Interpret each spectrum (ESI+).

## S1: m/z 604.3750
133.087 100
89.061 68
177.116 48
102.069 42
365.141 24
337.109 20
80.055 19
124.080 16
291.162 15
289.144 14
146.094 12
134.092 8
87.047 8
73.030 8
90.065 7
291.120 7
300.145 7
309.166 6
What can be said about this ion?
Small ions: 89.061 C4H9O2+, 73.030 C3H5O2+. Commonly read as 89.061 (polyethylene glycol unit), though other structures fit. Formula: undetermined. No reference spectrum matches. It comes off at 247 s.

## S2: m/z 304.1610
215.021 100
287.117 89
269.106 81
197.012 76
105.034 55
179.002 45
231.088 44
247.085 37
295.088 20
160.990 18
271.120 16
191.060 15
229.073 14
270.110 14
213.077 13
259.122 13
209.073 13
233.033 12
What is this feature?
Formula: undetermined. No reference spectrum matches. It comes off at 281 s.

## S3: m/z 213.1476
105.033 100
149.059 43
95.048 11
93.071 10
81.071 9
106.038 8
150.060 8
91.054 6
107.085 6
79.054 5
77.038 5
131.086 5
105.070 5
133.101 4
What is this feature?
The ion is C12H21O3+. This scan alone may not settle the call. (p = 0.95). It comes off at 283 s.
Peaks:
133.101 = C10H13+ (C2H8O3 lost)
131.086 = C10H11+ (C2H10O3 lost)
107.085 = C8H11+
105.070 = C8H9+
105.033 = C7H5O+
95.048 = C6H7O+
93.071 = C7H9+
91.054 = C7H7+
81.071 = C6H9+
79.054 = C6H7+
77.038 = C6H5+

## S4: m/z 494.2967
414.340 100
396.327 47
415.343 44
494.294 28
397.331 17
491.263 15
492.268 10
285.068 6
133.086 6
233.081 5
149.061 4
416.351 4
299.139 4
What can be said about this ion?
Ion C27H44NO5S+, likely [M+H]+ of C27H43NO5S; structure open. (p = 0.77). It comes off at 254 s.
Peaks:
494.294 = C27H44NO5S+ (precursor)
414.340 = C27H44NO2+ (SO3 lost)
396.327 = C27H42NO+ (H2O4S lost)
233.081 = C13H13O4+
149.061 = C9H9O2+

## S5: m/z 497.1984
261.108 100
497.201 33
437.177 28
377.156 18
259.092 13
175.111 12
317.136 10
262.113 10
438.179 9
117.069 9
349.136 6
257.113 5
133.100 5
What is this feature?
Ion formula probably C22H34NaO11+. This scan alone may not settle the call. (p = 0.76). It comes off at 286 s.
Peaks:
497.201 = C22H34NaO11+ (precursor)
437.177 = C20H30NaO9+ (C2H4O2 lost)
377.156 = C18H26NaO7+
317.136 = C16H22NaO5+
261.108 = C13H18NaO4+
259.092 = C13H16NaO4+
257.113 = C14H18NaO3+

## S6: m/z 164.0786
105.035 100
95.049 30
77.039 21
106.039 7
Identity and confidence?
The ion is C10H11O2+. The selected precursor is its M+1 isotope peak. (p = 0.97). It comes off at 272 s.

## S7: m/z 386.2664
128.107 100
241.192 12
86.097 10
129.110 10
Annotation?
Ion C19H36N3O5+, likely [M+H]+ of C19H35N3O5; structure open. (p = 0.72). It comes off at 261 s.
Peaks:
241.192 = C13H25N2O2+
128.107 = C7H14NO+
86.097 = C5H12N+

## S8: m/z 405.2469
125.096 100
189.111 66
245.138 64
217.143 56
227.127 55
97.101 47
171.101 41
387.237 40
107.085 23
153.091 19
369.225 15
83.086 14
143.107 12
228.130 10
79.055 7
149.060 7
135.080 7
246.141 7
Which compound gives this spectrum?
Ion formula probably C20H37O8+. It comes off at 282 s.
Peaks:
387.237 = C20H35O7+ (H2O lost)
369.225 = C20H33O6+ (2 H2O lost)
245.138 = C12H21O5+
227.127 = C12H19O4+
217.143 = C11H21O4+
189.111 = C9H17O4+
171.101 = C9H15O3+
153.091 = C9H13O2+
149.060 = C9H9O2+
143.107 = C8H15O2+
135.080 = C9H11O+
125.096 = C8H13O+
107.085 = C8H11+
97.101 = C7H13+
83.086 = C6H11+
79.055 = C6H7+

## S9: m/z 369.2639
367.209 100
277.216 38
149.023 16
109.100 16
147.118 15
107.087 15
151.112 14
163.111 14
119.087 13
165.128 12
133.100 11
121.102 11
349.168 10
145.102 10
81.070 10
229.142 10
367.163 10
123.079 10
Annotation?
Ion C21H37O5+, likely [M+H]+ of C21H36O5; structure open. (p = 0.78). It comes off at 270 s.
Peaks:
277.216 = C18H29O2+ (C3H8O3 lost)
229.142 = C12H21O4+
165.128 = C11H17O+
163.111 = C11H15O+
151.112 = C10H15O+
149.023 = C8H5O3+
147.118 = C11H15+
145.102 = C11H13+
123.079 = C8H11O+
121.102 = C9H13+
119.087 = C9H11+
109.100 = C8H13+
107.087 = C8H11+
81.070 = C6H9+

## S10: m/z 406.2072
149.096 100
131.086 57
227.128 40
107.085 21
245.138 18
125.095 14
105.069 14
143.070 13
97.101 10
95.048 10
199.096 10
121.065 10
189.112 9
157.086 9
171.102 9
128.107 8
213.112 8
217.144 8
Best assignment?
Ion formula probably C18H32NO9+. This scan alone may not settle the call. (p = 0.72). It comes off at 265 s.
Peaks:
245.138 = C12H21O5+
227.128 = C12H19O4+
217.144 = C11H21O4+
213.112 = C11H17O4+
199.096 = C10H15O4+
189.112 = C9H17O4+
171.102 = C9H15O3+
157.086 = C8H13O3+
149.096 = C10H13O+
143.070 = C7H11O3+
131.086 = C10H11+
125.095 = C8H13O+
121.065 = C8H9O+
107.085 = C8H11+
105.069 = C8H9+
97.101 = C7H13+
95.048 = C6H7O+

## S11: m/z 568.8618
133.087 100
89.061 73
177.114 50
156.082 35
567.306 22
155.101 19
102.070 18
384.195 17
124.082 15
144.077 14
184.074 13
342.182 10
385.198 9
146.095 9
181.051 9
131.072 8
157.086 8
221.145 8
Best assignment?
Small ions: 89.061 C4H9O2+. Commonly read as 89.061 (polyethylene glycol unit), though other structures fit. Formula: undetermined. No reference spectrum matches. It comes off at 242 s.

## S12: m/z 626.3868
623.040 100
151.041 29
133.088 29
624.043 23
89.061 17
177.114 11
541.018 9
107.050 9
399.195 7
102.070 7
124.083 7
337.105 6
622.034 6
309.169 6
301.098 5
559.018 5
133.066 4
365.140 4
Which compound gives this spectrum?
Ion formula probably C33H56NO10+. The call may need more than this one scan. Some main peaks are unassigned, so the spectrum may be mixed. It comes off at 249 s.

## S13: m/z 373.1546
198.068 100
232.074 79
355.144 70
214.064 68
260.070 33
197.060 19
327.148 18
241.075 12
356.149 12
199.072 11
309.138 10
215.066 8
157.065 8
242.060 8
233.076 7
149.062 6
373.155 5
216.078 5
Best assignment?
The ion is C18H21N4O5+. This scan alone may not settle the call. (p = 0.92). It comes off at 245 s.
Peaks:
373.155 = C18H21N4O5+ (precursor)
355.144 = C18H19N4O4+ (H2O lost)
327.148 = C17H19N4O3+ (CH2O2 lost)
309.138 = C17H17N4O2+ (CH2O2 + H2O lost)
216.078 = C11H10N3O2+
198.068 = C11H8N3O+
197.060 = C13H9O2+
157.065 = C11H9O+
149.062 = C9H9O2+

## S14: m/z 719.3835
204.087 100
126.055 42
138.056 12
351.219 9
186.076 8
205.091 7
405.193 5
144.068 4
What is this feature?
Ion formula probably C34H59N2O12S+. (p = 0.50). It comes off at 259 s.
Peaks:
186.076 = C8H12NO4+
138.056 = C7H8NO2+
126.055 = C6H8NO2+

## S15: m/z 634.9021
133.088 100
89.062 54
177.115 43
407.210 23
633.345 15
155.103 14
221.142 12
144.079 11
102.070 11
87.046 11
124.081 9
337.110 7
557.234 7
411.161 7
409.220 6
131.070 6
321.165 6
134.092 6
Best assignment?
Small ions: 89.062 C4H9O2+, 87.046 C4H7O2+. Commonly read as 89.062 (polyethylene glycol unit), though other structures fit. Formula: undetermined. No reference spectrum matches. It comes off at 248 s.

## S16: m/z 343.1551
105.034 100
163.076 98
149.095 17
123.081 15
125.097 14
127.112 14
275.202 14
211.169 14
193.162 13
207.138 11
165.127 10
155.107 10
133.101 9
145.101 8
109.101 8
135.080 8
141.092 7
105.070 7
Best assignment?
[M+H]+ of C20H22O5; a weak lead is Di(propylene glycol) dibenzoate, CC(COCC(C)OC(=O)c1ccccc1)OC(=O)c1ccccc1 or something close to it. (p = 0.68). It comes off at 258 s.
Peaks:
207.138 = C13H19O2+
165.127 = C11H17O+
163.076 = C10H11O2+
155.107 = C9H15O2+
149.095 = C10H13O+
145.101 = C11H13+
141.092 = C8H13O2+
135.080 = C9H11O+
133.101 = C10H13+
127.112 = C8H15O+
125.097 = C8H13O+
123.081 = C8H11O+
109.101 = C8H13+
105.070 = C8H9+
105.034 = C7H5O+
Candidates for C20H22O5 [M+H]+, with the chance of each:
Di(propylene glycol) dibenzoate, CC(COCC(C)OC(=O)c1ccccc1)OC(=O)c1ccccc1, p=0.35
3-(3-benzoyloxypropoxy)propyl benzoate, O=C(OCCCOCCCOC(=O)c1ccccc1)c1ccccc1, p=0.18
2-(2-benzoyloxypropoxy)propyl benzoate, CC(COC(=O)c1ccccc1)OCC(C)OC(=O)c1ccccc1, p=0.13
2-(1-benzoyloxypropan-2-yloxy)propyl benzoate, CC(COC(=O)c1ccccc1)OC(C)COC(=O)c1ccccc1, p=0.06
none of these, p=0.28

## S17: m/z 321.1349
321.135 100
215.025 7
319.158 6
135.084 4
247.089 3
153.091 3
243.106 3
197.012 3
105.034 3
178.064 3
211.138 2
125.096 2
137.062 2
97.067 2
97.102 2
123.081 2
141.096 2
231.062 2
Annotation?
Ion formula probably C17H21O6+. This scan alone may not settle the call. It comes off at 244 s.

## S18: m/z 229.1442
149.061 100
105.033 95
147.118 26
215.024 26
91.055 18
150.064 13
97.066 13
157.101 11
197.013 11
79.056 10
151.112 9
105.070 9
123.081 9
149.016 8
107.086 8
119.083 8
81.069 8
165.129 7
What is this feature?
Ion C12H21O4+, likely [M+H]+ of C12H20O4; structure open. (p = 0.87). It comes off at 258 s.
Peaks:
165.129 = C11H17O+ (CH2O2 + H2O lost)
157.101 = C12H13+ (H8O4 lost)
151.112 = C10H15O+ (C2H6O3 lost)
149.061 = C9H9O2+ (C3H12O2 lost)
147.118 = C11H15+ (CH6O4 lost)
123.081 = C8H11O+
107.086 = C8H11+
105.070 = C8H9+
105.033 = C7H5O+
97.066 = C6H9O+
91.055 = C7H7+
81.069 = C6H9+

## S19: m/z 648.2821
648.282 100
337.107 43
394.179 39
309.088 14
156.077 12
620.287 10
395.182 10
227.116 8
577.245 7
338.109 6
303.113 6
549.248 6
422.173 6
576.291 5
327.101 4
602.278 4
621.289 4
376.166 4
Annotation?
Neutral losses: CO to 620.287. Formula candidates: C36H42NO10+ 0.52. Top candidate: [M+H]+ of C36H41NO10. Assuming C36H42NO10+: assigned ions: 620.287 C35H42NO9+, 602.278 C35H40NO8+, 577.245 C33H37O9+, 576.291 C34H42NO7+, 549.248 C32H37O8+, 376.166 C16H26NO9+, 337.107 C20H17O5+, 327.101 C22H15O3+. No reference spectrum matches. It comes off at 253 s.

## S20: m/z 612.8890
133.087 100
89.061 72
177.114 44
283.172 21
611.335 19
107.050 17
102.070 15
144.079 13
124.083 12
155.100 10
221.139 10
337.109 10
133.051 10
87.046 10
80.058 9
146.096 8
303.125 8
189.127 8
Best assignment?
Small ions: 89.061 C4H9O2+, 87.046 C4H7O2+. Commonly read as 89.061 (polyethylene glycol unit), though other structures fit. Formula: undetermined. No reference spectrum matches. It comes off at 246 s.

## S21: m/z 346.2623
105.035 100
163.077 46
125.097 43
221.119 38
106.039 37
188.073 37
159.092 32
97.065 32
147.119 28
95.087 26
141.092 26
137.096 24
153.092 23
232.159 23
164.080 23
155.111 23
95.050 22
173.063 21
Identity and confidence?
Ion formula probably C18H36NO5+. This scan alone may not settle the call. (p = 0.74). It comes off at 245 s.
Peaks:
163.077 = C10H11O2+
153.092 = C9H13O2+
147.119 = C11H15+
141.092 = C8H13O2+
137.096 = C9H13O+
125.097 = C8H13O+
105.035 = C7H5O+
97.065 = C6H9O+
95.087 = C7H11+
95.050 = C6H7O+

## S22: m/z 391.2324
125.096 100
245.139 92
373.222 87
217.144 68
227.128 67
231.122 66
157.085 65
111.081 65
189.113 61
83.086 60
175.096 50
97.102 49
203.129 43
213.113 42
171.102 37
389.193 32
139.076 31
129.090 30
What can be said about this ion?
Ion formula probably C19H35O8+. It comes off at 266 s.
Peaks:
373.222 = C19H33O7+ (H2O lost)
245.139 = C12H21O5+
231.122 = C11H19O5+
227.128 = C12H19O4+
217.144 = C11H21O4+
213.113 = C11H17O4+
203.129 = C10H19O4+
189.113 = C9H17O4+
175.096 = C8H15O4+
171.102 = C9H15O3+
157.085 = C8H13O3+
139.076 = C8H11O2+
129.090 = C7H13O2+
125.096 = C8H13O+
111.081 = C7H11O+
97.102 = C7H13+
83.086 = C6H11+

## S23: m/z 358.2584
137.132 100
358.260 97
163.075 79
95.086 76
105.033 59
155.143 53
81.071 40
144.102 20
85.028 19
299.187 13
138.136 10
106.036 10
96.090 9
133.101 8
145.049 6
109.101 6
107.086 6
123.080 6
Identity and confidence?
Ion formula probably C19H36NO5+. (p = 0.76). It comes off at 280 s.
Peaks:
358.260 = C19H36NO5+ (precursor)
299.187 = C16H27O5+ (C3H9N lost)
163.075 = C10H11O2+
155.143 = C10H19O+
145.049 = C6H9O4+
144.102 = C7H14NO2+
137.132 = C10H17+
133.101 = C10H13+
123.080 = C8H11O+
109.101 = C8H13+
107.086 = C8H11+
105.033 = C7H5O+
95.086 = C7H11+
85.028 = C4H5O2+
81.071 = C6H9+

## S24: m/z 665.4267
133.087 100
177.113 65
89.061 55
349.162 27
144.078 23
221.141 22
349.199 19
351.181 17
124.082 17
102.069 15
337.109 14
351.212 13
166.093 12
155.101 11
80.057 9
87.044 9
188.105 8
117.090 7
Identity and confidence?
Small ions: 89.061 C4H9O2+, 87.044 C4H7O2+. Commonly read as 89.061 (polyethylene glycol unit), though other structures fit. Formula: undetermined. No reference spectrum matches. It comes off at 251 s.

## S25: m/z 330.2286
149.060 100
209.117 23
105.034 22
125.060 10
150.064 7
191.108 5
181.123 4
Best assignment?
Ion C17H32NO5+, likely [M+NH4]+ of C17H28O5; structure open. This scan alone may not settle the call. (p = 0.76). It comes off at 261 s.
Peaks:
181.123 = C11H17O2+
149.060 = C9H9O2+
125.060 = C7H9O2+
105.034 = C7H5O+

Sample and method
Sample origin: Homo sapiens
MS platform: maXis
Study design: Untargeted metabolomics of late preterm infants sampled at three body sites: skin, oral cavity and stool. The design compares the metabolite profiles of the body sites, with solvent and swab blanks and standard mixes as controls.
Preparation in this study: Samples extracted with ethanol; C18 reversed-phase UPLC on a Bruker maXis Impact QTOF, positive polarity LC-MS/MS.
Clinical group: healthy late preterm infant
Method: C18 RP-UPLC maXis Impact positive mode
Material: feces
Repository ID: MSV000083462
